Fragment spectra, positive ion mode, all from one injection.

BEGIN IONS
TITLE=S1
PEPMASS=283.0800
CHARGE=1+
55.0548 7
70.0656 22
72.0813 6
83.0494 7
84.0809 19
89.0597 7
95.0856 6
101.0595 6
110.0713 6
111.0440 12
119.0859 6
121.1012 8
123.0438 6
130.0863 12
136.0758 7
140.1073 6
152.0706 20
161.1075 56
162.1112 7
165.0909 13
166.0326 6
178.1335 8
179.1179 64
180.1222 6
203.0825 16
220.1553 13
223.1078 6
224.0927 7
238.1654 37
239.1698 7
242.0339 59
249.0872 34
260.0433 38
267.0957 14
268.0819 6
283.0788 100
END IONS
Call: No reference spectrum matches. No confident formula. By mass alone: 119.0859 C9H11+, 95.0856 C7H11+, 89.0597 C4H9O2+, 72.0813 C4H10N+, 70.0656 C4H8N+, 55.0548 C4H7+. Commonly read as 70.0656 (proline immonium), though other structures fit. Elutes at 0.8 min.

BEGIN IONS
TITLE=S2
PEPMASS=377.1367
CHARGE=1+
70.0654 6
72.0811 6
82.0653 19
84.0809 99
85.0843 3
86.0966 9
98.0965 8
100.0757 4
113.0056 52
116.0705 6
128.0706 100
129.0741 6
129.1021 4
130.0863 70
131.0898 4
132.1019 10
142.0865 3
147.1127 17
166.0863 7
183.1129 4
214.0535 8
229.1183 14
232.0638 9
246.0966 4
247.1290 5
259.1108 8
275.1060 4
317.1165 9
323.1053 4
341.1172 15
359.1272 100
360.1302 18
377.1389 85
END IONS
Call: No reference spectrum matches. Candidate ion formulas, none certain: C15H25N2O7S+ 0.47. Precursor loses H2O to 359.1272, 2 H2O to 341.1172. By mass alone: 147.1127 C6H15N2O2+, 116.0705 C5H10NO2+, 98.0965 C6H12N+, 86.0966 C5H12N+, 84.0809 C5H10N+, 82.0653 C5H8N+, 72.0811 C4H10N+, 70.0654 C4H8N+. Commonly read as 84.0809 (lysine or pipecolate immonium), though other structures fit. Elutes at 0.4 min.

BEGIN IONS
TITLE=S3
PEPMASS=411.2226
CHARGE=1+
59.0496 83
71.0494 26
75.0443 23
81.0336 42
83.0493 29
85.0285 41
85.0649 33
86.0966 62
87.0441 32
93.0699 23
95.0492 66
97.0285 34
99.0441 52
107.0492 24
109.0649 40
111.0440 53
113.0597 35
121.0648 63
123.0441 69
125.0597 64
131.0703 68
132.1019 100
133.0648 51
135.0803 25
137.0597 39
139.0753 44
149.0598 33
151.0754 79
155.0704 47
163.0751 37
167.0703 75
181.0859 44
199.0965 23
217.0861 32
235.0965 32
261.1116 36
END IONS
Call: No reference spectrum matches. No confident formula. By mass alone: 93.0699 C7H9+, 87.0441 C4H7O2+, 86.0966 C5H12N+, 85.0285 C4H5O2+, 75.0443 C3H7O2+, 59.0496 C3H7O+. Commonly read as 86.0966 (leucine or isoleucine immonium), though other structures fit. Elutes at 0.4 min.

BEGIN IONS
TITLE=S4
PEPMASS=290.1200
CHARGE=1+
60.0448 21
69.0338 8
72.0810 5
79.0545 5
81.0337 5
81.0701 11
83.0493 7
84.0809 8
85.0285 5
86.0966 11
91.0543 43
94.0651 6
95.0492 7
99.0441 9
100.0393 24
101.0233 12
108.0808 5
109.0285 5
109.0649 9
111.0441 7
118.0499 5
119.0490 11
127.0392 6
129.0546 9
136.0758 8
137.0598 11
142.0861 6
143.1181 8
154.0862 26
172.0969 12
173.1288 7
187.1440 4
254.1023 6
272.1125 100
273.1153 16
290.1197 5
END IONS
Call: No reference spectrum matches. No confident formula. By mass alone: 118.0499 C4H8NO3+, 100.0393 C4H6NO2+, 94.0651 C6H8N+, 91.0543 C7H7+, 86.0966 C5H12N+, 84.0809 C5H10N+, 81.0701 C6H9+, 72.0810 C4H10N+, 60.0448 C2H6NO+. Commonly read as 91.0543 (benzyl or tropylium), though other structures fit. Elutes at 0.5 min.

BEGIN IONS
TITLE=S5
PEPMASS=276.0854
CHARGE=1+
57.0704 13 C4H9+
60.0449 17 C2H6NO+
69.0341 10 C4H5O+
70.0654 19 C4H8N+
72.0811 6 C4H10N+
81.0336 5 C5H5O+
81.0702 5 C6H9+
84.0445 12 C4H6NO+
84.0810 36 C5H10N+
86.0965 55 C5H12N+
91.0545 5 C7H7+
95.0493 5 C6H7O+
95.0855 5 C7H11+
111.0438 12 C6H7O2+
117.0660 13
128.0705 6 C6H10NO2+
129.0547 6 C6H9O3+
129.1029 11
130.0862 14 C6H12NO2+
132.1020 34
143.1177 14
144.0811 27 C10H10N+
145.0612 17 C8H10NaO+
149.0959 6 C10H13O+
157.0499 14 C7H9O4+
173.1297 5
175.0752 7 C11H11O2+
177.0902 5 C11H13O2+ (CH2NNaO3 lost)
179.1065 6 C11H15O2+ (CNNaO3 lost)
189.1236 17
205.0848 6
217.0978 6
219.0520 5
234.9518 5
235.1691 53
276.0821 100 precursor
END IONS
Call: [M+Na]+ of C12H15NO5; a weak lead is N-Lactoyl-tyrosine (N-Lac-Tyr), CC(O)C(=O)NC(Cc1ccc(O)cc1)C(=O)O or something close to it. Class: Carboxylic acids and derivatives. This scan alone may not settle the call. Confidence 0.53. Elutes at 0.9 min.

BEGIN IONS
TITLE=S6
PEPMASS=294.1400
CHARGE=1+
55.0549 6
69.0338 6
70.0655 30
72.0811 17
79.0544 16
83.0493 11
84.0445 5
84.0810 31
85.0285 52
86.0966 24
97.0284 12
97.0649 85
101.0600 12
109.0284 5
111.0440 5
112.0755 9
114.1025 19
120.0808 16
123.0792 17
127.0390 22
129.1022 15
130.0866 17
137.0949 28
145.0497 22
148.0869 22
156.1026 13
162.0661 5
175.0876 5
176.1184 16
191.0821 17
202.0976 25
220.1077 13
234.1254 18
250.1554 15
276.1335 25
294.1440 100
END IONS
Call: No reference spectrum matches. No confident formula. By mass alone: 86.0966 C5H12N+, 85.0285 C4H5O2+, 84.0810 C5H10N+, 84.0445 C4H6NO+, 79.0544 C6H7+, 72.0811 C4H10N+, 70.0655 C4H8N+, 55.0549 C4H7+. Commonly read as 86.0966 (leucine or isoleucine immonium), 84.0810 (lysine or pipecolate immonium), 70.0655 (proline immonium), though other structures fit. Elutes at 0.7 min.

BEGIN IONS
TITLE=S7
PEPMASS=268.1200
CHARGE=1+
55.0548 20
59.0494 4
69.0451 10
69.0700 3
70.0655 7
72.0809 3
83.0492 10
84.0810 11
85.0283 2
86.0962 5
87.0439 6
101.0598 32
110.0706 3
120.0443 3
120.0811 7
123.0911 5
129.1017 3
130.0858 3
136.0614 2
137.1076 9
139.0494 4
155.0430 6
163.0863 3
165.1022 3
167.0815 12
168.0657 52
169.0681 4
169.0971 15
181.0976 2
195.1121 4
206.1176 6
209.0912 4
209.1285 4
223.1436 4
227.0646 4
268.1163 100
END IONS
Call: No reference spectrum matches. No confident formula. By mass alone: 137.1076 C8H13N2+, 123.0911 C7H11N2+, 120.0811 C8H10N+, 87.0439 C4H7O2+, 86.0962 C5H12N+, 84.0810 C5H10N+, 72.0809 C4H10N+, 70.0655 C4H8N+, 69.0700 C5H9+, 69.0451 C3H5N2+, 59.0494 C3H7O+, 55.0548 C4H7+. Commonly read as 84.0810 (lysine or pipecolate immonium), though other structures fit. Elutes at 0.7 min.

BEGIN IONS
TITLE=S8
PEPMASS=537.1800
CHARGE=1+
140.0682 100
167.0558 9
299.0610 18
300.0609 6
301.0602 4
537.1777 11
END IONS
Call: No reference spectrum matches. Candidate ion formulas, none certain: C33H26N2NaO4+ 0.35. Elutes at 0.9 min.

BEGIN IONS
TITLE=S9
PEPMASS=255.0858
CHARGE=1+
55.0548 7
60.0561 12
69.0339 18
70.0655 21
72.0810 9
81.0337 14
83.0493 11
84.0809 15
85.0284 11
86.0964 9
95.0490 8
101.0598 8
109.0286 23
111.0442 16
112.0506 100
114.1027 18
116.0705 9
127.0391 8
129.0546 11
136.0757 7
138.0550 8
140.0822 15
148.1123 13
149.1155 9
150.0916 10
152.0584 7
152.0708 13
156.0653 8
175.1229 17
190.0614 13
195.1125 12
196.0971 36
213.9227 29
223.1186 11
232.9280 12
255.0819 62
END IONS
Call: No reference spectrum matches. No confident formula. Precursor loses C6H10O4 to 109.0286. By mass alone: 116.0705 C5H10NO2+, 85.0284 C4H5O2+, 84.0809 C5H10N+, 72.0810 C4H10N+, 70.0655 C4H8N+, 55.0548 C4H7+. Commonly read as 84.0809 (lysine or pipecolate immonium), 70.0655 (proline immonium), though other structures fit. Elutes at 0.8 min.

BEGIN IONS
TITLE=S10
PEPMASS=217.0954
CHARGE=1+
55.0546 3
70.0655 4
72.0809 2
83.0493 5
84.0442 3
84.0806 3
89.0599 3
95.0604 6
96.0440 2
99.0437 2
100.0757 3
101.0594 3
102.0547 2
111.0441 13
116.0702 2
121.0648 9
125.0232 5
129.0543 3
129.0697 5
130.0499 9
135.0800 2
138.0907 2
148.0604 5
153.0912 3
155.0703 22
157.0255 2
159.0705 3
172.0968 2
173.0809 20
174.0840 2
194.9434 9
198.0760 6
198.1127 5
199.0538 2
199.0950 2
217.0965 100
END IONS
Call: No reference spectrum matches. No confident formula. By mass alone: 129.0697 C10H9+, 116.0702 C5H10NO2+, 102.0547 C4H8NO2+, 95.0604 C5H7N2+, 89.0599 C4H9O2+, 84.0806 C5H10N+, 84.0442 C4H6NO+, 72.0809 C4H10N+, 70.0655 C4H8N+, 55.0546 C4H7+. Commonly read as 70.0655 (proline immonium), though other structures fit. Elutes at 0.8 min.

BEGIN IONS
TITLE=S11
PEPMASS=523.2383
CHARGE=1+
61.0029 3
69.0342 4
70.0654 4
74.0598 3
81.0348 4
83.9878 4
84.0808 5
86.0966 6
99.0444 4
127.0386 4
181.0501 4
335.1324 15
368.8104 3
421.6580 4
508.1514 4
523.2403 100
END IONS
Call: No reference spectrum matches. No confident formula. By mass alone: 86.0966 C5H12N+, 84.0808 C5H10N+, 74.0598 C3H8NO+, 70.0654 C4H8N+, 69.0342 C4H5O+. Commonly read as 86.0966 (leucine or isoleucine immonium), 84.0808 (lysine or pipecolate immonium), 70.0654 (proline immonium), though other structures fit. Elutes at 0.6 min.

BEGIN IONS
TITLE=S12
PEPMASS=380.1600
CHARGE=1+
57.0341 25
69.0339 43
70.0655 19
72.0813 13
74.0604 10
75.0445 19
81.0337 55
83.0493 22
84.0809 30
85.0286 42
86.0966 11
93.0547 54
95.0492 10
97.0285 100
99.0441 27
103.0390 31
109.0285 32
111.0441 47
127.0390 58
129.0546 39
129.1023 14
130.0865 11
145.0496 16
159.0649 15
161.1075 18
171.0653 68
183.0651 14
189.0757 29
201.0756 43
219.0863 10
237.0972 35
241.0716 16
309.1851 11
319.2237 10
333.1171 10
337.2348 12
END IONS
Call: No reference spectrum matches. Candidate ion formulas, none certain: C21H22N3O4+ 0.62. If right, neutral C21H21N3O4, [M+H]+. Under C21H22N3O4+: assigned ions: 183.0651 C9H11O4+, 171.0653 C8H11O4+, 161.1075 C10H13N2+, 159.0649 C7H11O4+, 145.0496 C6H9O4+, 130.0865 C6H12NO2+, 129.1023 C6H13N2O+, 129.0546 C6H9O3+, 127.0390 C6H7O3+, 111.0441 C6H7O2+, 109.0285 C6H5O2+, 103.0390 C4H7O3+, 99.0441 C5H7O2+, 97.0285 C5H5O2+, 95.0492 C6H7O+, 93.0547 C3H9O3+, 86.0966 C5H12N+, 85.0286 C4H5O2+, 84.0809 C5H10N+, 83.0493 C5H7O+, 81.0337 C5H5O+, 75.0445 C3H7O2+, 74.0604 C3H8NO+, 72.0813 C4H10N+, 70.0655 C4H8N+, 69.0339 C4H5O+, 57.0341 C3H5O+. Elutes at 0.5 min.

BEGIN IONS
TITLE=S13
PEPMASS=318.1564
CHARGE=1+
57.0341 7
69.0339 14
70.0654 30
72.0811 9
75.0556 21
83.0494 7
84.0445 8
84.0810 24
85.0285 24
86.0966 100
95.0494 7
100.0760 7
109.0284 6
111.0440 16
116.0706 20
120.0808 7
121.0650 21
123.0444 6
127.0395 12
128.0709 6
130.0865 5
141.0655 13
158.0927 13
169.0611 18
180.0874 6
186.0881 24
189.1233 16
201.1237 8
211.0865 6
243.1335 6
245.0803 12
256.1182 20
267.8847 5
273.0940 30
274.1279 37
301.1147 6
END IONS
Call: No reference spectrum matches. No confident formula. By mass alone: 141.0655 C6H9N2O2+, 127.0395 C6H7O3+, 120.0808 C8H10N+, 116.0706 C5H10NO2+, 86.0966 C5H12N+, 85.0285 C4H5O2+, 84.0810 C5H10N+, 84.0445 C4H6NO+, 75.0556 C2H7N2O+, 72.0811 C4H10N+, 70.0654 C4H8N+, 69.0339 C4H5O+, 57.0341 C3H5O+. Commonly read as 86.0966 (leucine or isoleucine immonium), 84.0810 (lysine or pipecolate immonium), 70.0654 (proline immonium), though other structures fit. Elutes at 0.7 min.

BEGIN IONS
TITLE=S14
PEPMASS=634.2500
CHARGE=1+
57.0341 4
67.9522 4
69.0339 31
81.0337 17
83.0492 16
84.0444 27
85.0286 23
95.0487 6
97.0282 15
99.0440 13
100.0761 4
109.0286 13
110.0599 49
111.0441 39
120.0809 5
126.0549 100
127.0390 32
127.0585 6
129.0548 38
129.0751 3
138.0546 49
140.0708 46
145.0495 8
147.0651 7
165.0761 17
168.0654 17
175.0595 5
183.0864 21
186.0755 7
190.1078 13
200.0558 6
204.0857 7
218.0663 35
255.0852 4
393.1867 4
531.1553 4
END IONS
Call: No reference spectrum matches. Candidate ion formulas, none certain: C31H40NO13+ 0.19. By mass alone: 120.0809 C8H10N+, 85.0286 C4H5O2+, 84.0444 C4H6NO+. Commonly read as 84.0444 (glutamate or glutamine fragment), though other structures fit. Elutes at 0.6 min.

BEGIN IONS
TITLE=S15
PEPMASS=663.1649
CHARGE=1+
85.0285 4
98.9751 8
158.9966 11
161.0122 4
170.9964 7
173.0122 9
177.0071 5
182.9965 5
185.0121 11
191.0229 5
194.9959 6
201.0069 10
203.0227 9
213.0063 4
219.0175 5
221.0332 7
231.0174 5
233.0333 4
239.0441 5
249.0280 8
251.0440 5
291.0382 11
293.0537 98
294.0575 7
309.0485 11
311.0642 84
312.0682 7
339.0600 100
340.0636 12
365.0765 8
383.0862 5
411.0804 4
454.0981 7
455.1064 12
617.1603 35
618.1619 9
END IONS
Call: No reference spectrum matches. No confident formula. Precursor loses CH2O2 to 617.1603, C12H20O10 to 339.0600. Elutes at 0.3 min.

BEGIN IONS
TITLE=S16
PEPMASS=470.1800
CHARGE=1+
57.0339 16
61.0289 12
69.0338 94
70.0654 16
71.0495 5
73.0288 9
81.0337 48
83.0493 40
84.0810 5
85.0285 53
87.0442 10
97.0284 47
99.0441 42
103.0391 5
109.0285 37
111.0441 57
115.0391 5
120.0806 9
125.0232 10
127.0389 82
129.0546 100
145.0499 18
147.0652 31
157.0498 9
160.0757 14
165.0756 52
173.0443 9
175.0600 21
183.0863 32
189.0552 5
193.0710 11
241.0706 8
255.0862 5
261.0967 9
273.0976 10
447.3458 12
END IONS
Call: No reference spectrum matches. Candidate ion formulas, none certain: C25H28NO8+ 0.33. By mass alone: 120.0806 C8H10N+, 87.0442 C4H7O2+, 85.0285 C4H5O2+, 84.0810 C5H10N+, 73.0288 C3H5O2+, 70.0654 C4H8N+, 61.0289 C2H5O2+, 57.0339 C3H5O+. Commonly read as 70.0654 (proline immonium), though other structures fit. Elutes at 0.5 min.

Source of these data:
Species: Rattus norvegicus
Mass spectrometer: Q Exactive
Material: feces
Study: ONR RatStudy
